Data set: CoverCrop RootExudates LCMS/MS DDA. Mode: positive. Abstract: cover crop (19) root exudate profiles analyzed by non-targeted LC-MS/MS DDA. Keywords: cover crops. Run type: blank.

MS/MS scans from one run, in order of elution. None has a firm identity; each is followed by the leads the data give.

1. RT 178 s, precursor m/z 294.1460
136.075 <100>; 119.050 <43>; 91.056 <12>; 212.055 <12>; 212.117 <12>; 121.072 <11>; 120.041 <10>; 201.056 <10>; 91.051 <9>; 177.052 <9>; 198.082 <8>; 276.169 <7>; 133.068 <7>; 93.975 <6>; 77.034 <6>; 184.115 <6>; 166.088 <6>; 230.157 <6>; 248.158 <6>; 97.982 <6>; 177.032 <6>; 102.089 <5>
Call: Tentative composition C14H20N3O4+. Class: Carboxylic acids and derivatives. Estimated probability 0.60.
Structure candidates for C14H19N3O4 [M+H]+, most likely first: CC(=O)NC(Cc1ccc(O)cc1)C(=O)NC(C)C(N)=O: 10% | something else: 90%
Peak formulas, by exact mass: 91.051 C2H7N2O2+ | 119.050 C8H7O+ | 136.075 C8H10NO+ | 166.088 C9H12NO2+ | 201.056 C12H9O3+ (loss of C2H11N3O) | 212.117 C13H14N3+ (loss of CH6O4)

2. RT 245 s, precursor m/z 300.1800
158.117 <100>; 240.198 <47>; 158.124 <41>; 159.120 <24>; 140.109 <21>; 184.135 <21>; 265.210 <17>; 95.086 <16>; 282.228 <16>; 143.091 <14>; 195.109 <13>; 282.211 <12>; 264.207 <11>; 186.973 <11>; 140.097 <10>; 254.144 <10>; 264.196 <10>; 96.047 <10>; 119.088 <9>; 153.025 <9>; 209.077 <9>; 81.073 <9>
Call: Tentative composition C15H26NO5+. Estimated probability 0.60.
Peak formulas, by exact mass: 95.086 C7H11+ | 158.117 C8H16NO2+ | 184.135 C10H18NO2+

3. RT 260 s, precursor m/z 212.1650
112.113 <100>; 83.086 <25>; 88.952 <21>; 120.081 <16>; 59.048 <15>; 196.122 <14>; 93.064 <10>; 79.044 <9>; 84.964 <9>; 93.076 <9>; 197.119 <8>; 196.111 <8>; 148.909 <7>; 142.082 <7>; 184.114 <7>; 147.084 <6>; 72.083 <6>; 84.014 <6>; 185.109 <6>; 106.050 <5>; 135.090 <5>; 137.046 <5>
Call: Tentative composition C12H22NO2+. A better scan would help confirm this. Estimated probability 0.80.
Peak formulas, by exact mass: 59.048 C3H7O+ | 83.086 C6H11+ | 112.113 C7H14N+

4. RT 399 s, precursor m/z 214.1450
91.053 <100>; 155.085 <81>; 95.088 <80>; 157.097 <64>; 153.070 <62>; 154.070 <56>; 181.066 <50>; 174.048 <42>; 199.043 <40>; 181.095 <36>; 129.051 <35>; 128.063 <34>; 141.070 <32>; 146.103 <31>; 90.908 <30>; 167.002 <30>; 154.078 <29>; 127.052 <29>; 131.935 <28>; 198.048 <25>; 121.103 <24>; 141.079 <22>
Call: Tentative composition C11H20NO3+.

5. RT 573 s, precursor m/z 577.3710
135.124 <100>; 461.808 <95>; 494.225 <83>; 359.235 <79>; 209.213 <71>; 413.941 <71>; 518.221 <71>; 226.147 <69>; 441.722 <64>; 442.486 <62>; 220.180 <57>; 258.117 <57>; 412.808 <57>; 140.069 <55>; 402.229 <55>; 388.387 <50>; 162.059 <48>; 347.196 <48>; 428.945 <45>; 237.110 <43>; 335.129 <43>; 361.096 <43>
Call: Tentative composition C31H54NaO8+. This ion alone may not settle the call.

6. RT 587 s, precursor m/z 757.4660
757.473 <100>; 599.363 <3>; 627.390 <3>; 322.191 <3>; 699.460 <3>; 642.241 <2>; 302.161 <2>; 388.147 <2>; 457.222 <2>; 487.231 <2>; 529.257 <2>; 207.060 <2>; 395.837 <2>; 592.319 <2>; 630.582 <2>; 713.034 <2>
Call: Tentative composition C38H70NaO13+. This ion alone may not settle the call.

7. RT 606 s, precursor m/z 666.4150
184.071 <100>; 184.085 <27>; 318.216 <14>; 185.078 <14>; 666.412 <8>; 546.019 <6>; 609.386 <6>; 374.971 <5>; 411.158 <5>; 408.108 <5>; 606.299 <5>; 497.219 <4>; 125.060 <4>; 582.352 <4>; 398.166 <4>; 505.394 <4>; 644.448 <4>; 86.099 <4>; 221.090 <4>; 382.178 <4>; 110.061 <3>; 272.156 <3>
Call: Tentative composition C36H61NO8P+.

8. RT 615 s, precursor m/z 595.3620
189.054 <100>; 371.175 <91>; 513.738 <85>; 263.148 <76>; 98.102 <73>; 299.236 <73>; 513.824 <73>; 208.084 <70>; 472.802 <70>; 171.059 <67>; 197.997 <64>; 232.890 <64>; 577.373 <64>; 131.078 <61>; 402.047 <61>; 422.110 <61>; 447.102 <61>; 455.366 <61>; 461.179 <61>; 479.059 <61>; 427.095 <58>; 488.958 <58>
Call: Tentative composition C34H52NaO7+. This ion alone may not settle the call.

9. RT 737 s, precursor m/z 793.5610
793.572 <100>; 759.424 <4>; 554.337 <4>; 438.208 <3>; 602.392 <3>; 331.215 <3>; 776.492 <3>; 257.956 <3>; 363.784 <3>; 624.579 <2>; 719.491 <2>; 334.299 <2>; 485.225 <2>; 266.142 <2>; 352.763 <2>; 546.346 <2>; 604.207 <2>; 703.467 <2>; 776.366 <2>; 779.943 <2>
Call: Tentative composition C40H82NaO13+. This ion alone may not settle the call.

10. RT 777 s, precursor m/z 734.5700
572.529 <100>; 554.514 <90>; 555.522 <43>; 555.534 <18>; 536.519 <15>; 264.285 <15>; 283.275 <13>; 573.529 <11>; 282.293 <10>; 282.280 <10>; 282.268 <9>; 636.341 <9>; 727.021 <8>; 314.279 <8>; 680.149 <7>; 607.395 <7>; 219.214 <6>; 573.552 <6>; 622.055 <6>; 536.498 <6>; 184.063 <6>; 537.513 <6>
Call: Tentative composition C40H81NO8P+. Estimated probability 0.57.
Peak formulas, by exact mass: 282.280 C18H36NO+ | 536.519 C38H66N+ | 554.514 C34H68NO4+ | 555.534 C35H71O4+

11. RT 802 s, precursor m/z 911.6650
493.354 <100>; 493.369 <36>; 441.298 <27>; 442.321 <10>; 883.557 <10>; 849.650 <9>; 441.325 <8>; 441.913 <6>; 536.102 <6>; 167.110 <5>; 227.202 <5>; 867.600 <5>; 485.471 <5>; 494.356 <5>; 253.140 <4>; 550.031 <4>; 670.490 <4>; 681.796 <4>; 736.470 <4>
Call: Tentative composition C48H95O15+. This ion alone may not settle the call. Estimated probability 0.67.
Peak formulas, by exact mass: 227.202 C14H27O2+ | 441.298 C28H41O4+ | 441.325 C25H45O6+ | 485.471 C34H61O+ | 493.354 C29H49O6+ | 867.600 C45H87O15+ (loss of C3H8)

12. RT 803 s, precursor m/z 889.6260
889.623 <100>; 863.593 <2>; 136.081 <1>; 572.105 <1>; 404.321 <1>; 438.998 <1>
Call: Tentative composition C46H90NaO14+. This ion alone may not settle the call.

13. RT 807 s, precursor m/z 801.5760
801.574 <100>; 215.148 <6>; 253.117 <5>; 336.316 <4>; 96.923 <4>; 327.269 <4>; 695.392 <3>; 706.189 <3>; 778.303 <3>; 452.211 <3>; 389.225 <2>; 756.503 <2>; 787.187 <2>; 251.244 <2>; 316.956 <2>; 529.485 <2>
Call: Tentative composition C42H82NaO12+. This ion alone may not settle the call.

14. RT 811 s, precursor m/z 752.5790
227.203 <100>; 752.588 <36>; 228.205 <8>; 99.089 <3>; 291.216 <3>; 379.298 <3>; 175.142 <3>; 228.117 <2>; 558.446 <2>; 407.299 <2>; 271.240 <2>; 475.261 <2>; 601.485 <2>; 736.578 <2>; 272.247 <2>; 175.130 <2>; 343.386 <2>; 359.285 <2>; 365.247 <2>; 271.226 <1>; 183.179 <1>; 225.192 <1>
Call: Tentative composition C40H82NO11+. Some main peaks are unassigned, so the spectrum may be mixed.

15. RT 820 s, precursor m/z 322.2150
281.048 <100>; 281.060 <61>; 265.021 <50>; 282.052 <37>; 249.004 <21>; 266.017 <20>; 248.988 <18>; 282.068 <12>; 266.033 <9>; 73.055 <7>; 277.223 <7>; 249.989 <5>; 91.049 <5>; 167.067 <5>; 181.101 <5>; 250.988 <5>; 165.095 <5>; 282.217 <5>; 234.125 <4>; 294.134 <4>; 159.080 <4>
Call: Likely siloxane background ion. Estimated probability 0.95.

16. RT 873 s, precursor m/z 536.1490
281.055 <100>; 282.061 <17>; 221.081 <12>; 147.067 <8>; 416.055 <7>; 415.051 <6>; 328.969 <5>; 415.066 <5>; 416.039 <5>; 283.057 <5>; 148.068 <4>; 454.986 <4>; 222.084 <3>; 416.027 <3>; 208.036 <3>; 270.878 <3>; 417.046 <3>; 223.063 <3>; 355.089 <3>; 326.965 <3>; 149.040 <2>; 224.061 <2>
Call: Likely siloxane background ion. A better scan would help confirm this. Estimated probability 0.93.

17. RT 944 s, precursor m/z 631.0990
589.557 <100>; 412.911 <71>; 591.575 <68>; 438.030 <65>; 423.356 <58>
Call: Likely inorganic or metal-containing ion. Estimated probability 0.65.

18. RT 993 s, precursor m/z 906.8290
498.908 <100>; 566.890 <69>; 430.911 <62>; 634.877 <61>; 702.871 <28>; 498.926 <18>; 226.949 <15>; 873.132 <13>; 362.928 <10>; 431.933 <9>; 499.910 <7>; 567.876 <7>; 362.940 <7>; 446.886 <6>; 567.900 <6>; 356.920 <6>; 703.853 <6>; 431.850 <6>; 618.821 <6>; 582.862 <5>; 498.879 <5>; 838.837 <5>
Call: Probably not a sample metabolite as such: salt cluster ion, C13H13O26Na14+. Estimated probability 0.70.
